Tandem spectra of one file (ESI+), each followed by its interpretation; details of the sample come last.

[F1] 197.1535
TOP (50-100%): 106.992, 125.003, 158.003 | HIGH (15-50%): 57.071 [C4H9+ (C8H12O2 lost)], 69.071 [C5H9+ (C7H12O2 lost)], 71.050 [C4H7O+ (C8H14O lost)], 81.071 [C6H9+ (C6H12O2 lost)], 85.065 [C5H9O+ (C7H12O lost)], 93.070 [C7H9+ (C5H12O2 lost)], 94.027, 95.086 [C7H11+ (C5H10O2 lost)], 99.044 [C5H7O2+ (C7H14 lost)], 121.101 [C9H13+ (C3H8O2 lost)], 123.081 [C8H11O+ (C4H10O lost)], 126.956, 135.117 [C10H15+ (C2H6O2 lost)], 151.097, 163.112 [C11H15O+ (CH6O lost)], 176.014, 181.122 [C11H17O2+ (CH4 lost)], 197.154 [precursor] | MID (4-15%): 67.055 [C5H7+ (C7H14O2 lost)], 79.055 [C6H7+ (C6H14O2 lost)], 97.008, 97.065 [C6H9O+ (C6H12O lost)], 107.086 [C8H11+ (C4H10O2 lost)], 113.060 [C6H9O2+ (C6H12 lost)], 174.985
What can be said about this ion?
The ion is C12H21O2+. (p = 1.00). Observed at 2.4 min.

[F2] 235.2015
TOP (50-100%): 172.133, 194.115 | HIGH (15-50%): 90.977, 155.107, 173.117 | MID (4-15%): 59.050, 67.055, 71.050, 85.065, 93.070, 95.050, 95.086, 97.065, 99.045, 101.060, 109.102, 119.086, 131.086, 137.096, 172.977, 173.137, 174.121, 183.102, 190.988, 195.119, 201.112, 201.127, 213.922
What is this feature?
No formula scored well. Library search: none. Observed at 2.4 min.

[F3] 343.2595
TOP (50-100%): 155.107 [C9H15O2+ (C9H20N2O2 lost)], 172.133 [C9H18NO2+ (C9H17NO2 lost)], 173.117 [C9H17O3+ (C9H18N2O lost)] | HIGH (15-50%): 89.060, 109.102 [C8H13+], 194.941, 217.957 | MID (4-15%): 67.055 [C5H7+], 91.889, 95.050 [C6H7O+], 105.034 [C7H5O+], 133.086, 137.096 [C9H13O+], 156.110, 163.075 [C10H11O2+ (C8H24N2O2 lost)], 173.137, 174.121, 212.951, 235.968, 327.202 | LOW (0-4%): 82.898, 95.086, 123.081, 289.181
Which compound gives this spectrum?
Tentative composition C18H35N2O4+. (p = 0.83). Observed at 2.4 min.

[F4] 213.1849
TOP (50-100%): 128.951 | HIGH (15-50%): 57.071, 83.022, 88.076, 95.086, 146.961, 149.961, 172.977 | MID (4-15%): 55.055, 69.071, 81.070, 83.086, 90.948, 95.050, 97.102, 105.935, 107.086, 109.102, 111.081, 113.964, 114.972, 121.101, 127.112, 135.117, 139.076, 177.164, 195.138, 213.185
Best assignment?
Likely formula C13H24O2 ([M+H]+, ion C13H25O2+). Much of the strong signal is not assigned to this ion. Observed at 0.4 min.

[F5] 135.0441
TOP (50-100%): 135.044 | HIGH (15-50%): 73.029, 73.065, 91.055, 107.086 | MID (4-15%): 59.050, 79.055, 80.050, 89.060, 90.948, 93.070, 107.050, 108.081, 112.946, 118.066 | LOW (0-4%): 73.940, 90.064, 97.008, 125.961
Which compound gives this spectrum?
The ion is C8H7O2+. Observed at 1.1 min.

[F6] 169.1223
TOP (50-100%): 81.071 [C6H9+ (C4H8O2 lost)], 107.086 [C8H11+ (C2H6O2 lost)], 109.065 [C7H9O+ (C3H8O lost)], 128.019, 147.025 | HIGH (15-50%): 67.055 [C5H7+ (C5H10O2 lost)], 69.071 [C5H9+ (C5H8O2 lost)], 71.050 [C4H7O+ (C6H10O lost)], 79.055 [C6H7+ (C4H10O2 lost)], 83.086 [C6H11+ (C4H6O2 lost)], 88.953, 89.071, 93.070 [C7H9+ (C3H8O2 lost)], 95.086 [C7H11+ (C3H6O2 lost)], 97.102 [C7H13+ (C3H4O2 lost)], 109.102 [C8H13+ (C2H4O2 lost)], 111.044 [C6H7O2+ (C4H10 lost)], 111.081 [C7H11O+ (C3H6O lost)], 119.030, 123.081 [C8H11O+ (C2H6O lost)], 125.096 [C8H13O+ (C2H4O lost)], 130.008, 133.101 [C10H13+ (2 H2O lost)], 146.030, 146.982, 151.112 [C10H15O+ (H2O lost)], 153.091 [C9H13O2+ (CH4 lost)], 169.122 [precursor]
Annotation?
Likely formula C10H16O2 ([M+H]+, ion C10H17O2+). (p = 0.97). Observed at 1.7 min.

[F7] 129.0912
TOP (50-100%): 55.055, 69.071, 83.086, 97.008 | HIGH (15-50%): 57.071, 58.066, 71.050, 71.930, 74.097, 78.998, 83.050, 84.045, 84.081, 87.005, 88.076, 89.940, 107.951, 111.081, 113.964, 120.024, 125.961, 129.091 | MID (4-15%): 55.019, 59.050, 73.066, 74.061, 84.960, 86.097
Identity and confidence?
Losses from the precursor: H2O to 111.081, CH2O2 to 83.086, C2H6O to 83.050, C2H4O2 to 69.071. Low-mass fragments fit 111.081 C7H11O+, 88.076 C4H10NO+, 84.081 C5H10N+, 84.045 C4H6NO+, 83.086 C6H11+, 83.050 C5H7O+, 74.061 C3H8NO+, 73.066 C4H9O+, 71.050 C4H7O+, 69.071 C5H9+. No formula scored well. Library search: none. Observed at 0.1 min.

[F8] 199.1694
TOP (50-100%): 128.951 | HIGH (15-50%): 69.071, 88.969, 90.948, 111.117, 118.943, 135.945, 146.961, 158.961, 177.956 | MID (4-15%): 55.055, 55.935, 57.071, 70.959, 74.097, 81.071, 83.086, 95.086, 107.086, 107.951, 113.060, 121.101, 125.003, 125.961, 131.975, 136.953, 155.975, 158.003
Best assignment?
Likely formula C12H22O2 ([M+H]+, ion C12H23O2+). Much of the strong signal is not assigned to this ion. Observed at 0.1 min.

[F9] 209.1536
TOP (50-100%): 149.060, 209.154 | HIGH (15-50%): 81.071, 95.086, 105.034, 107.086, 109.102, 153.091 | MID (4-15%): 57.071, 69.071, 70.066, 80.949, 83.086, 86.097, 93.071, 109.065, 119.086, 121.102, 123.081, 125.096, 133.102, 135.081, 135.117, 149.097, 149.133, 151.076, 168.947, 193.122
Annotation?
Losses from the precursor: C4H8 to 153.091, C2H4O2 to 149.133. Low-mass fragments fit 151.076 C9H11O2+, 149.133 C11H17+, 149.097 C10H13O+, 135.117 C10H15+, 135.081 C9H11O+, 133.102 C10H13+, 125.096 C8H13O+, 123.081 C8H11O+, 121.102 C9H13+, 119.086 C9H11+, 109.102 C8H13+, 109.065 C7H9O+, 107.086 C8H11+, 95.086 C7H11+, 93.071 C7H9+, 86.097 C5H12N+, 83.086 C6H11+, 81.071 C6H9+. No formula scored well. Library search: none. Observed at 0.1 min.

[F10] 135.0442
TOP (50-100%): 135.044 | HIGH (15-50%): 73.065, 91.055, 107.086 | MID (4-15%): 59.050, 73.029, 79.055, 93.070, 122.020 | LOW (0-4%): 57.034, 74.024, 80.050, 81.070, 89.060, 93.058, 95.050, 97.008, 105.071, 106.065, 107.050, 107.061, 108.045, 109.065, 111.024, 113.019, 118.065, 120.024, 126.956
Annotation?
The ion is C8H7O2+. Observed at 0.3 min.

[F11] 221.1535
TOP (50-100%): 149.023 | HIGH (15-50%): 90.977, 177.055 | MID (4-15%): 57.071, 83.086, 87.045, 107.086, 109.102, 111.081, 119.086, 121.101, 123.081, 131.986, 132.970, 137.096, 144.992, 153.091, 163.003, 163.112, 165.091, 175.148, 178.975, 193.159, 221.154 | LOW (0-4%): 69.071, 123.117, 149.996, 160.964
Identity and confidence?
The ion is C14H21O2+. Much of the strong signal is not assigned to this ion. Observed at 0.2 min.

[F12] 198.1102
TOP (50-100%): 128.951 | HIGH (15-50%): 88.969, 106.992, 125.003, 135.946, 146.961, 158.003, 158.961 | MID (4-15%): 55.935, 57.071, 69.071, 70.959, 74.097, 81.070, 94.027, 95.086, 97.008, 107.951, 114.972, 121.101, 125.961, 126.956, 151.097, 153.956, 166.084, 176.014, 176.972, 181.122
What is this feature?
Tentative composition C8H17NNaO3+. This ion alone may not settle the call. Much of the strong signal is not assigned to this ion. Observed at 2.2 min.

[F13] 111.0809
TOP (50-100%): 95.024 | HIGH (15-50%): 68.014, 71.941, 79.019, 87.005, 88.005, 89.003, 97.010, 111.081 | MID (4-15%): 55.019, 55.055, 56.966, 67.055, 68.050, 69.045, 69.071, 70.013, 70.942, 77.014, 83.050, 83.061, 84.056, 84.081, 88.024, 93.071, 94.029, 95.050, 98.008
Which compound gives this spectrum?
Tentative composition C7H11O+. This ion alone may not settle the call. Much of the strong signal is not assigned to this ion. Observed at 1.5 min.

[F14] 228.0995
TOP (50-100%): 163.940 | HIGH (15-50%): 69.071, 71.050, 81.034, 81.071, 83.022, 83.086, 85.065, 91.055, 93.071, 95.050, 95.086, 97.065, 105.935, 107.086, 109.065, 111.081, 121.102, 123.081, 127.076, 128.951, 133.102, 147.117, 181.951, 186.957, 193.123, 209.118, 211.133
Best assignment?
Low-mass fragments fit 147.117 C11H15+, 133.102 C10H13+, 127.076 C7H11O2+, 123.081 C8H11O+, 121.102 C9H13+, 111.081 C7H11O+, 109.065 C7H9O+, 107.086 C8H11+, 97.065 C6H9O+, 95.086 C7H11+, 95.050 C6H7O+, 93.071 C7H9+, 91.055 C7H7+, 85.065 C5H9O+, 81.071 C6H9+, 81.034 C5H5O+. No formula scored well. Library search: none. Observed at 2.5 min.

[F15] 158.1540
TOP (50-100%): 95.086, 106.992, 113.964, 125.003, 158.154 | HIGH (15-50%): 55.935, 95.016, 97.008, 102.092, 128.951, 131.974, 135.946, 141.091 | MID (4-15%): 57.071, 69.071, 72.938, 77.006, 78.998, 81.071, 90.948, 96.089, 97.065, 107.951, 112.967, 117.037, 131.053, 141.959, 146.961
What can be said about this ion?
Likely formula C9H19NO ([M+H]+, ion C9H20NO+). Much of the strong signal is not assigned to this ion. Observed at 0.3 min.

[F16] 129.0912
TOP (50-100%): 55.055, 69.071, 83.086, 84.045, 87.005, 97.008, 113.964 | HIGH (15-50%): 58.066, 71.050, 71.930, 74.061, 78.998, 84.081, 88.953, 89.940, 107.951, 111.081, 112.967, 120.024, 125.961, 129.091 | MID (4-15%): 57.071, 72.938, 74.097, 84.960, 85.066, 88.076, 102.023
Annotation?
Losses from the precursor: H2O to 111.081, CH2O2 to 83.086, C2H4O2 to 69.071. Low-mass fragments fit 111.081 C7H11O+, 88.076 C4H10NO+, 85.066 C5H9O+, 84.081 C5H10N+, 84.045 C4H6NO+, 83.086 C6H11+, 74.061 C3H8NO+, 71.050 C4H7O+, 69.071 C5H9+. No formula scored well. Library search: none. Observed at 0.9 min.

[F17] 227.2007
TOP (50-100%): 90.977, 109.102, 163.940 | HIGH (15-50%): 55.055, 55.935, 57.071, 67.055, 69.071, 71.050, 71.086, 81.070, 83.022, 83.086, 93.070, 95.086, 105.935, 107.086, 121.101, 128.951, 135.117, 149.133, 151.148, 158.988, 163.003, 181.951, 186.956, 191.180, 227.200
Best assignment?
Likely formula C14H26O2 ([M+H]+, ion C14H27O2+). Much of the strong signal is not assigned to this ion. Observed at 0.1 min.

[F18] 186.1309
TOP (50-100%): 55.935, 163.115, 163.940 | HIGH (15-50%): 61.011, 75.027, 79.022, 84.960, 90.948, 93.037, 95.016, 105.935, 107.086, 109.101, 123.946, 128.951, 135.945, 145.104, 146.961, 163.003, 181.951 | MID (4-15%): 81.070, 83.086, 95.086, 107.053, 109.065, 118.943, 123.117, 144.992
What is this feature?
Low-mass fragments fit 123.117 C9H15+, 109.101 C8H13+, 95.086 C7H11+, 83.086 C6H11+, 81.070 C6H9+. No formula scored well. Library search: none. Observed at 0.1 min.

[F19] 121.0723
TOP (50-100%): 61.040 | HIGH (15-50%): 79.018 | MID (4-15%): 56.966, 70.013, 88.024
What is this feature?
Tentative composition C2H9N4O2+. (p = 0.90). Observed at 1.9 min.

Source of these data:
Instrument: Q Exactive
Study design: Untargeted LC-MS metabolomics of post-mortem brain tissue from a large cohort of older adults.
Run type: blank
Data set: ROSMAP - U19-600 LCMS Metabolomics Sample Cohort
Keywords: brain
Repository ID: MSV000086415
